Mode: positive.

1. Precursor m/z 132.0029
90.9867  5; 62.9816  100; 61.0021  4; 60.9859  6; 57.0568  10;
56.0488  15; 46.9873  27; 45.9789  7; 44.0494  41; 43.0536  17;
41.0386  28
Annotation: Probably not a sample metabolite as such: salt cluster ion, C3H4NO2Na2+. This scan alone may not settle the call. Confidence 0.95. RT = 1.3 min

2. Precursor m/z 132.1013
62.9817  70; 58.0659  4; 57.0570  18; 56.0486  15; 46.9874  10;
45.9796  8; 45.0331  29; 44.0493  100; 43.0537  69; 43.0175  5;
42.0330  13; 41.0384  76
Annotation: [M+H]+ of C6H13NO2; a weak lead is Leucine, CC(C)CC(N)C(=O)O or something close to it. Likely class: Carboxylic acids and derivatives. This scan alone may not settle the call. Confidence 0.60. RT = 1.3 min.
Chance of each structure for C6H13NO2 [M+H]+: Leucine, CC(C)CC(N)C(=O)O, p=60%; Isoleucine, CCC(C)C(N)C(=O)O, p=4%; something else, p=36%
Annotated peaks: 58.0659 = C3H8N+; 56.0486 = C3H6N+; 45.0331 = C2H5O+; 44.0493 = C2H6N+; 43.0537 = C3H7+; 43.0175 = C2H3O+; 42.0330 = C2H4N+; 41.0384 = C3H5+

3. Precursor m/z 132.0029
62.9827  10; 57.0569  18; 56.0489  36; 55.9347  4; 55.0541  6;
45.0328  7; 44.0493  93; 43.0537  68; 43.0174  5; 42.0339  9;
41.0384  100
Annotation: Probably not a sample metabolite as such: salt cluster ion, C3H4NO2Na2+. This scan alone may not settle the call. Confidence 0.95. RT = 1.3 min

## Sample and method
Species: Phaeobacter piscinae
Instrument: 6540 Q-TOF LC/MS
Sample metadata: time: 17 h; genome: PRJNA266107; strain: S26
Data set: Phaeobacter and mutant time series 17 and 72 hours
